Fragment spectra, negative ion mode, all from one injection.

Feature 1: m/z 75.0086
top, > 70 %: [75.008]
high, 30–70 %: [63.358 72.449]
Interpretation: Composition C2H3O3-; not identified further. May be an in-source fragment. Some main peaks are unassigned, so the spectrum may be mixed. Eluted at 727 s. Collision energy 35.

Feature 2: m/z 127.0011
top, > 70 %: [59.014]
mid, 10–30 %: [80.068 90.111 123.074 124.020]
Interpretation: Ion C3H4NaO4-, likely [M+Na-2H]- of C3H6O4; structure open. Another ion of the same compound would help confirm this. Eluted at 728 s. Collision energy 35.

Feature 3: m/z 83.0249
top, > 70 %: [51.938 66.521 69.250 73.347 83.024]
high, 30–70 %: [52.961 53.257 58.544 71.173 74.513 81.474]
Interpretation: Tentative composition C3H3N2O-. A better scan would help confirm this. Some main peaks are unassigned, so the spectrum may be mixed. Eluted at 729 s. Collision energy 35.

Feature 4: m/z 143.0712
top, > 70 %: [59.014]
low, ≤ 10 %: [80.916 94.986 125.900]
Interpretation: Ion C7H11O3-, likely [M-H]- of C7H12O3; structure open. The spectrum may be mixed. Eluted at 729 s. Collision energy 35.

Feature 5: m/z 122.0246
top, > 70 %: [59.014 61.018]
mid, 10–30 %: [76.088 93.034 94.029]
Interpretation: Tentative composition C6H4NO2-. Eluted at 731 s. Collision energy 35.

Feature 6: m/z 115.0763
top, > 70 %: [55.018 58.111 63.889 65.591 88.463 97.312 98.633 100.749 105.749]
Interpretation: Composition C6H11O2-; not identified further. A better scan would help confirm this. Some main peaks are unassigned, so the spectrum may be mixed. The spectrum may be mixed. Eluted at 731 s. Collision energy 35.

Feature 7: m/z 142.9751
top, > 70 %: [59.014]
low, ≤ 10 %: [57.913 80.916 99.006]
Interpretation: Tentative composition C2H4ClO5-. Another ion of the same compound would help confirm this. The spectrum may be mixed. Eluted at 732 s. Collision energy 35.

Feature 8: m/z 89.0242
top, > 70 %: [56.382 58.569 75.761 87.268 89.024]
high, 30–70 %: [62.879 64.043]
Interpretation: Tentative composition C3H5O3-. A better scan would help confirm this. Some main peaks are unassigned, so the spectrum may be mixed. Eluted at 732 s. Collision energy 35.

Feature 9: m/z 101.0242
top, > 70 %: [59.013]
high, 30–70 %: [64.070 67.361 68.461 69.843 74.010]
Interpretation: Tentative composition C4H5O3-. Some main peaks are unassigned, so the spectrum may be mixed. Eluted at 732 s. Collision energy 35.

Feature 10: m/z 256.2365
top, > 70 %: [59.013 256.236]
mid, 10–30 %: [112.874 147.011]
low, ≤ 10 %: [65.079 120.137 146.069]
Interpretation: Composition C16H31O2-; not identified further. The selected precursor is its M+1 isotope peak. Eluted at 732 s. Collision energy 35.

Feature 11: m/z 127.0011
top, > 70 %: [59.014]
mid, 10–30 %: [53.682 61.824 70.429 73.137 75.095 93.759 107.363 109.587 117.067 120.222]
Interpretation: Tentative composition C3H4NaO4-. Another ion of the same compound would help confirm this. Some main peaks are unassigned, so the spectrum may be mixed. Eluted at 733 s. Collision energy 35.

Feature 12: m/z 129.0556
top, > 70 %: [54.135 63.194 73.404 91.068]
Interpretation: Composition C6H9O3-; not identified further. A better scan would help confirm this. Some main peaks are unassigned, so the spectrum may be mixed. Eluted at 733 s. Collision energy 35.

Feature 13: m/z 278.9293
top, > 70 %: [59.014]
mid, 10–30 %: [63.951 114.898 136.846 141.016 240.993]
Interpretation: Reads as salt cluster ion (C4H6O8ClNaK-). Eluted at 733 s. Collision energy 35.

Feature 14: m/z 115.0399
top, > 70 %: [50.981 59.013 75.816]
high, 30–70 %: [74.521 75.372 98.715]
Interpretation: Composition C5H7O3-; not identified further. A better scan would help confirm this. Some main peaks are unassigned, so the spectrum may be mixed. The spectrum may be mixed. Eluted at 734 s. Collision energy 35.

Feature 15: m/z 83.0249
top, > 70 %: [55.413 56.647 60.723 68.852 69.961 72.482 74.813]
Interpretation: Tentative composition C3H3N2O-. A better scan would help confirm this. Some main peaks are unassigned, so the spectrum may be mixed. Eluted at 734 s. Collision energy 35.

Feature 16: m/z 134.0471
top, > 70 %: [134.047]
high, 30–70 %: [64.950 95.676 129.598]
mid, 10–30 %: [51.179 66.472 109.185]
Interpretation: Tentative composition C5H4N5-. A better scan would help confirm this. Some main peaks are unassigned, so the spectrum may be mixed. Eluted at 734 s. Collision energy 35.

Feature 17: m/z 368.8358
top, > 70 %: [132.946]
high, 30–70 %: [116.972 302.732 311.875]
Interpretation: Reads as inorganic or metal-containing ion. Eluted at 735 s. Collision energy 35.

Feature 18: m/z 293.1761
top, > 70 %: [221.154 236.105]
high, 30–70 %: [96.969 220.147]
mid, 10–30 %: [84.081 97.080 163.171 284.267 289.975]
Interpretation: Composition C17H25O4-; not identified further. A better scan would help confirm this. Eluted at 735 s. Collision energy 35.

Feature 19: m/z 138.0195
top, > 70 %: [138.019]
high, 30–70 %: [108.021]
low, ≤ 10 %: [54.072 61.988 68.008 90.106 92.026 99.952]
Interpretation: Ion C6H4NO3-, likely [M-H]- of C6H5NO3; structure open. Eluted at 735 s. Collision energy 35.

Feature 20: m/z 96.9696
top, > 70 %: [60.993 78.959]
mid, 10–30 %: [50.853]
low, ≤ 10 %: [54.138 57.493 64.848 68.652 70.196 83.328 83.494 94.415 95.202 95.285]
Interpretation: Ion CH2ClO3-, likely [M-H]- of CH3ClO3; structure open. A better scan would help confirm this. Eluted at 735 s. Collision energy 35.
Structure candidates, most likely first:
chloromethanetriol, OC(O)(O)Cl as [M-H]- 19%
Carbonic acid, O=C(O)O as [M+Cl]- 4%
not listed 77%

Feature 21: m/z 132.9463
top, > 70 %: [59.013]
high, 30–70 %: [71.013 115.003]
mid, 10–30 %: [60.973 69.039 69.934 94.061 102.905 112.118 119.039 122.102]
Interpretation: Unassigned. Eluted at 735 s. Collision energy 35.

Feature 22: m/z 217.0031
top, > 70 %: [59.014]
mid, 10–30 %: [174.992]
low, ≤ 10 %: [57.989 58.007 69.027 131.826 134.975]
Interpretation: Formula candidates: C4H11O6P2- 0.23. Neutral losses: C2H2O to 174.992. Eluted at 736 s. Collision energy 35.

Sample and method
Organism or sample type: Vibrio cholerae
Instrument: Thermo Fusion Orbitrap
Sample: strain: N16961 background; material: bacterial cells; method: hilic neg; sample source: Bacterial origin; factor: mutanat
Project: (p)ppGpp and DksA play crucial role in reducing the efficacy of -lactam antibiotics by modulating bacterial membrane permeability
